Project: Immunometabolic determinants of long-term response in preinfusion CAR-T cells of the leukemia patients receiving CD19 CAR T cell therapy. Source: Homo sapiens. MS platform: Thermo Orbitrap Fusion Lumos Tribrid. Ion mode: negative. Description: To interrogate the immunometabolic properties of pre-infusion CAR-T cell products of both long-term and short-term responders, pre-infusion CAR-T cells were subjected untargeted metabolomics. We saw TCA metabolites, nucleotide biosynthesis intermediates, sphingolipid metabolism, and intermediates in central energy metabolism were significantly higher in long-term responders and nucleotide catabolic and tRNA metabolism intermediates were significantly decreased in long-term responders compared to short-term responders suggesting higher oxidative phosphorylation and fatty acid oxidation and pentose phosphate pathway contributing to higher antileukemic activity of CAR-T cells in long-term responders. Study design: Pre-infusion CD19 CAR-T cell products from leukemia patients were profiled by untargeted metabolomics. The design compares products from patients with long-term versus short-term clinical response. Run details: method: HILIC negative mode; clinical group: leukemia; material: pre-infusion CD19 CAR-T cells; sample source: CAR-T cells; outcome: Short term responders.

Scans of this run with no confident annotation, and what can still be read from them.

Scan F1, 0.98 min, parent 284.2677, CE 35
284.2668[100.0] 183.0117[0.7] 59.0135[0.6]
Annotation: Ion formula probably C18H35O2-. The selected precursor is its M+1 isotope peak.

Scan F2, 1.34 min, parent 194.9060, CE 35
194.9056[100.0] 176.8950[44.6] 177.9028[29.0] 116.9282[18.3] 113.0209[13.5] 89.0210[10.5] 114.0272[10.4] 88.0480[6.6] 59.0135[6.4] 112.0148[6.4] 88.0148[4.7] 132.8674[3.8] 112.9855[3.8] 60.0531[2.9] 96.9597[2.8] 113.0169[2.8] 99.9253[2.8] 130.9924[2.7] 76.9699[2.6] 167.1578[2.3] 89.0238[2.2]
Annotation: Reads as metal adduct ion. The spectrum may be mixed.

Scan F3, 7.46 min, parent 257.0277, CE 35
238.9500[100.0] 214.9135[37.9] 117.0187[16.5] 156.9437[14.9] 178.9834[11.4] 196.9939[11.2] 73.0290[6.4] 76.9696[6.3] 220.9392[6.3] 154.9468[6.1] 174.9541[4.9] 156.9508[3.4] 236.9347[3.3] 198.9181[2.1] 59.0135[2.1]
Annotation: Reads as inorganic or metal-containing ion.

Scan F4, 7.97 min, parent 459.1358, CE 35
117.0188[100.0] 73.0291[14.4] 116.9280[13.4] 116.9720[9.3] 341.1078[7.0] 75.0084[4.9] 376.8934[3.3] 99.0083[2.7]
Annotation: Ion formula probably C16H27O15-.
Peaks:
341.1078 C12H21O11-
117.0188 C4H5O4-
75.0084 C2H3O3-
73.0291 C3H5O2-

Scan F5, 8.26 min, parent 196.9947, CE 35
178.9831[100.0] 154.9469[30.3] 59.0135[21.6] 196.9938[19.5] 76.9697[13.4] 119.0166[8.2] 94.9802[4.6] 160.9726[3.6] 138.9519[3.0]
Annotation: Reads as inorganic or metal-containing ion.

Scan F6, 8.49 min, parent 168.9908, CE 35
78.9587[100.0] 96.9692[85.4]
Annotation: Likely Glyceraldehyde 3-phosphate, O=CC(O)COP(=O)(O)O (C3H7O6P, [M-H]-).
Chance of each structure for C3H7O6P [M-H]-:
Glyceraldehyde 3-phosphate, O=CC(O)COP(=O)(O)O: 0.74
none of these: 0.26
Peaks:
96.9692 H2O4P- dihydrogen phosphate
78.9587 O3P- metaphosphate

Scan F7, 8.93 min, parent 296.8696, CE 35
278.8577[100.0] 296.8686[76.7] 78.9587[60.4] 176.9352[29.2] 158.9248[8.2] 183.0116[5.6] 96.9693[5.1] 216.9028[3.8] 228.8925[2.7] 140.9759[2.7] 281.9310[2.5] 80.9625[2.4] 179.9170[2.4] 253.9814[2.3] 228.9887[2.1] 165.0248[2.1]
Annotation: Reads as inorganic or metal-containing ion.

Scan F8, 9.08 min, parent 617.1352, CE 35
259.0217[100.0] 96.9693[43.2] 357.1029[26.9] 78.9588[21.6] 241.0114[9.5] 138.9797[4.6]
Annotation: Candidate ion formulas, none certain: C19H30N4O17P- 0.49; C18H34O21P- 0.39.

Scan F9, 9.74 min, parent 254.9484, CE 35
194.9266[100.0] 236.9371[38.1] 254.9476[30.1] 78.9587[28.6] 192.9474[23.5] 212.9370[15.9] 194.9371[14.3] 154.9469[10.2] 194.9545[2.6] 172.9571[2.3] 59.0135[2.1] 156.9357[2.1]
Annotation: Reads as inorganic or metal-containing ion. The spectrum may be mixed.

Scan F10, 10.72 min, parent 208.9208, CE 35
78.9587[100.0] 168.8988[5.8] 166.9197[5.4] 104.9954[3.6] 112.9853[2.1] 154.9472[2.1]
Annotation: Reads as inorganic or metal-containing ion. The spectrum may be mixed.

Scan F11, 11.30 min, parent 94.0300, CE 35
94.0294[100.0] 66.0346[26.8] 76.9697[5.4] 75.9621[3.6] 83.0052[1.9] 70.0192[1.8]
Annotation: C5H4NO-; most likely C5H5NO as [M-H]-. No structure assigned.
Peaks:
94.0294 C5H4NO- precursor
66.0346 C4H4N- loss of CO

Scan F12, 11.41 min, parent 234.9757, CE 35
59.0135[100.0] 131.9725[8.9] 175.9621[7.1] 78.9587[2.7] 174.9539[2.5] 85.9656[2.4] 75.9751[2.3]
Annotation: Fragments with one fitting formula: 59.0135 C2H3O2-. Candidate ion formulas, none certain: C6H4ClN2O6- 0.27.

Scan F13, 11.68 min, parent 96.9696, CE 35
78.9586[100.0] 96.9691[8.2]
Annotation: Ion formula probably CH2ClO3-. Another ion of the same compound would help confirm this.
Peaks:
96.9691 CH2ClO3- precursor
78.9586 CClO2- loss of H2O

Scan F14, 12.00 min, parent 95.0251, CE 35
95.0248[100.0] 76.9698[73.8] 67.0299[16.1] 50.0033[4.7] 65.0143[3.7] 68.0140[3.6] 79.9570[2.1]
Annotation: C4H3N2O-; most likely C4H4N2O as [M-H]-. No structure assigned. The spectrum may be mixed.

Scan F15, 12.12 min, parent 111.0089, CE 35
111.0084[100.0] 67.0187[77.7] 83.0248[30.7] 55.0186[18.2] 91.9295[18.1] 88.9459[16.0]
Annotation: Precursor loses CO2 to 67.0187. Fragments with one fitting formula: 67.0187 C4H3O-, 55.0186 C3H3O-. The spectrum may be mixed.

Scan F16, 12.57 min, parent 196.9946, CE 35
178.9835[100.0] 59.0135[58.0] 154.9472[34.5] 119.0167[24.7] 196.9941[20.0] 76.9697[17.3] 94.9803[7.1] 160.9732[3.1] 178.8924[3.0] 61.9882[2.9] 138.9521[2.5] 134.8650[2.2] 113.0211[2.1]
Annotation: Precursor loses H2O to 178.9835, C3H6 to 154.9472. Candidate ion formulas, none certain: C5H9O4S2- 0.81. Top candidate: [M-H]- of C5H10O4S2. Under C5H9O4S2-: fragment formulas: 178.9835 C5H7O3S2-, 154.9472 C2H3O4S2-, 119.0167 C4H7O2S-, 94.9803 CH3O3S-, 76.9697 CHO2S-, 59.0135 C2H3O2-.

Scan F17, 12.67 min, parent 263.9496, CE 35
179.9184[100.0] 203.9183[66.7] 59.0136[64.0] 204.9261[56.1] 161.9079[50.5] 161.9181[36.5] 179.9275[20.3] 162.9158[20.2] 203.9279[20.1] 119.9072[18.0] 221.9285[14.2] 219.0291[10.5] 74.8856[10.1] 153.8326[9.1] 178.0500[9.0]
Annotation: Reads as inorganic or metal-containing ion.

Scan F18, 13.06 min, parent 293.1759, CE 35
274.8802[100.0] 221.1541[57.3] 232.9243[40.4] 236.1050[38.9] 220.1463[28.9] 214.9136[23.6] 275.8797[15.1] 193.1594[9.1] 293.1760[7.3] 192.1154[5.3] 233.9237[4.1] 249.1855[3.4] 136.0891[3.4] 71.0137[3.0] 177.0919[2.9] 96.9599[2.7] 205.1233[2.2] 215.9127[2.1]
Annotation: C17H25O4-; most likely C17H26O4 as [M-H]-. No structure assigned. Some main peaks are unassigned, so the spectrum may be mixed. The spectrum may be mixed.

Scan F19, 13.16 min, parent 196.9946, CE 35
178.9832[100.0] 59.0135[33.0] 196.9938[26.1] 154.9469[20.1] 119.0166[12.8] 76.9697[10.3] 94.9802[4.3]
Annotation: Precursor loses H2O to 178.9832, C3H6 to 154.9469. Candidate ion formulas, none certain: C5H9O4S2- 0.87. Top candidate: [M-H]- of C5H10O4S2. Under C5H9O4S2-: fragments: 178.9832 C5H7O3S2-, 154.9469 C2H3O4S2-, 119.0166 C4H7O2S-, 94.9802 CH3O3S-, 76.9697 CHO2S-, 59.0135 C2H3O2-.
